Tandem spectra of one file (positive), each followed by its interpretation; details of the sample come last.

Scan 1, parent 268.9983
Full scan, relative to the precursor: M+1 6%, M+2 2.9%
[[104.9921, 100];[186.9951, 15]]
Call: Probably not a sample metabolite as such: salt cluster ion, C6H9O6Na4+. Estimated probability 0.97. RT = 45 s Energy setting: 30.

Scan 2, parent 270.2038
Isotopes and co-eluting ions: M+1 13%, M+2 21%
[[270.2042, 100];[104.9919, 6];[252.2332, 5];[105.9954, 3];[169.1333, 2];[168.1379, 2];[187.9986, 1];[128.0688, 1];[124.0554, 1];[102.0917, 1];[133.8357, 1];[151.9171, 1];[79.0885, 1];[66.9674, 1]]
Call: Formula: undetermined. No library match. RT = 45 s Energy setting: 30.

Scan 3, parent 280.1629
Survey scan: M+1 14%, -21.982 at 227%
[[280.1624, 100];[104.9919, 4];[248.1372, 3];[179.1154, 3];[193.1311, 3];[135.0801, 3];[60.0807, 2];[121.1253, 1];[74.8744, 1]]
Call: Tentative composition C12H23N3NaO3+. Another ion of the same compound would help confirm this. Estimated probability 0.75. RT = 45 s Energy setting: 30.
Annotated peaks: m/z 60.0807 C3H10N+; m/z 135.0801 C9H11O+; m/z 179.1154 C8H16N2NaO+; m/z 193.1311 C9H18N2NaO+ (C3H5NO2 lost); m/z 248.1372 C11H19N3NaO2+ (CH4O lost); m/z 280.1624 precursor

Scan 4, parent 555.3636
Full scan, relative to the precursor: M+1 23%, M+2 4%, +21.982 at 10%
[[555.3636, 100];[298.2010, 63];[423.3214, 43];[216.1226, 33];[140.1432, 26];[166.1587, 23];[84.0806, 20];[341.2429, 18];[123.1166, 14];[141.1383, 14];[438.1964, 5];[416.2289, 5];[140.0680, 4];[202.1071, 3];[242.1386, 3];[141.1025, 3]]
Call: C29H51N2O8+; most likely C29H50N2O8 as [M+H]+. No structure assigned. This scan alone may not settle the call. Estimated probability 0.83. RT = 45 s Energy setting: 30.
Annotated peaks: m/z 84.0806 C5H10N+; m/z 123.1166 C9H15+; m/z 140.1432 C9H18N+; m/z 141.1025 C7H13N2O+; m/z 141.1383 C8H17N2+; m/z 166.1587 C11H20N+; m/z 202.1071 C9H16NO4+; m/z 216.1226 C10H18NO4+; m/z 242.1386 C12H20NO4+; m/z 298.2010 C16H28NO4+; m/z 341.2429 C18H33N2O4+; m/z 423.3214 C24H43N2O4+; m/z 555.3636 precursor

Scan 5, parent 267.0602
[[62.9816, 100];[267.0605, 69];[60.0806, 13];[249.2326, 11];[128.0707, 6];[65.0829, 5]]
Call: Fragments with one fitting formula: 128.0707 C6H10NO2+, 60.0806 C3H10N+. Formula: undetermined. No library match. The spectrum may be mixed. RT = 45 s Energy setting: 30.

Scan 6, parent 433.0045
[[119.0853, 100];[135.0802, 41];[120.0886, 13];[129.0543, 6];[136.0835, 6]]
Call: Fragments with one fitting formula: 135.0802 C9H11O+, 129.0543 C6H9O3+, 119.0853 C9H11+. Formula candidates: C12H15KN2O11P+, score 0.13. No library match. The spectrum may be mixed. RT = 45 s Energy setting: 30.

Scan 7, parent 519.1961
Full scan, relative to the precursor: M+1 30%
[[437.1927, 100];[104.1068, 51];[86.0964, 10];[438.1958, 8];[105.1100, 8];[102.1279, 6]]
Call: Fragments with one fitting formula: 104.1068 C5H14NO+, 102.1279 C6H16N+, 86.0964 C5H12N+. Possible markers: 104.1068 (choline). Formula: undetermined. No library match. RT = 45 s Energy setting: 30.

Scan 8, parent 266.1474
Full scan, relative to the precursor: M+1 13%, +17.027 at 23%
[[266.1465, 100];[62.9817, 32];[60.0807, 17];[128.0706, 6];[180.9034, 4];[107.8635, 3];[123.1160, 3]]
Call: Fragments with one fitting formula: 128.0706 C6H10NO2+, 60.0807 C3H10N+. Formula: undetermined. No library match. RT = 45 s Energy setting: 30.

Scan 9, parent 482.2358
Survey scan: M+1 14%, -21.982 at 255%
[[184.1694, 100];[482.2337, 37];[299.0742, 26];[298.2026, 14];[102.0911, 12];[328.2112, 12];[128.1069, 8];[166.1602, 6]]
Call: Fragments with one fitting formula: 128.1069 C7H14NO+, 102.0911 C5H12NO+. Formula: undetermined. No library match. RT = 45 s Energy setting: 30.

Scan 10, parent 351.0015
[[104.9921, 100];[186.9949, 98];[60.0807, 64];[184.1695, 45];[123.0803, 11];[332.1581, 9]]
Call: Probably not a sample metabolite as such: salt cluster ion, C8H12O8Na5+. This scan alone may not settle the call. Estimated probability 0.95. RT = 46 s Energy setting: 30.

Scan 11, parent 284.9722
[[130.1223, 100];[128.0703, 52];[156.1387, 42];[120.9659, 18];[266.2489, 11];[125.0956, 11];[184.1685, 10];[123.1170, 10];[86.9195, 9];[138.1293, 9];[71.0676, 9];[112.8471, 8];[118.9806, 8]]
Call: Formula: undetermined. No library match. The spectrum may be mixed. RT = 46 s Energy setting: 30.

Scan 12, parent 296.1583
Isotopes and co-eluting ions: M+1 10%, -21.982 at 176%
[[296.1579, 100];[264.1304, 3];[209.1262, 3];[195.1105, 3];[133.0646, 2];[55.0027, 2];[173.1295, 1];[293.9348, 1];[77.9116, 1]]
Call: Tentative composition C12H23N3NaO4+. Estimated probability 0.54. RT = 46 s Energy setting: 30.
Annotated peaks: m/z 133.0646 C9H9O+; m/z 195.1105 C8H16N2NaO2+; m/z 209.1262 C9H18N2NaO2+ (C3H5NO2 lost); m/z 296.1579 precursor

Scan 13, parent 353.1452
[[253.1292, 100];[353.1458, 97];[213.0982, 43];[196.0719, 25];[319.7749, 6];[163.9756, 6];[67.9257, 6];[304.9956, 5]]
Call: Formula candidates: C15H21N4O6+, score 0.09. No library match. RT = 46 s Energy setting: 30.

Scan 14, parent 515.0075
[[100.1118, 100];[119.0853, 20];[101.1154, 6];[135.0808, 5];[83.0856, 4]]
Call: Fragments with one fitting formula: 119.0853 C9H11+, 100.1118 C6H14N+. Formula: undetermined. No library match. The spectrum may be mixed. RT = 46 s Energy setting: 30.

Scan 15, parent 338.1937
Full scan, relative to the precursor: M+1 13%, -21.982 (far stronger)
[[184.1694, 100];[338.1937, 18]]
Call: [M+Na]+ of C16H29NO5; a weak lead is COC(=O)CCC(=O)OCCN1C(C)(C)CC(O)CC1(C)C or something close to it. Another ion of the same compound would help confirm this. Estimated probability 0.51. RT = 47 s Energy setting: 30.
Annotated peaks: m/z 184.1694 C11H22NO+; m/z 338.1937 precursor

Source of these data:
Species: Caenorhabditis elegans
MS platform: Thermo Orbitrap ID-X Tribrid
Method: positive mode lipidomics, C18
Time: day 1 adult
Genotype: osm-8(dr170) mutant
Material: whole worms (day 1 adults)
Medium: NGM plates with OP50, 51 mM NaCl
Sample: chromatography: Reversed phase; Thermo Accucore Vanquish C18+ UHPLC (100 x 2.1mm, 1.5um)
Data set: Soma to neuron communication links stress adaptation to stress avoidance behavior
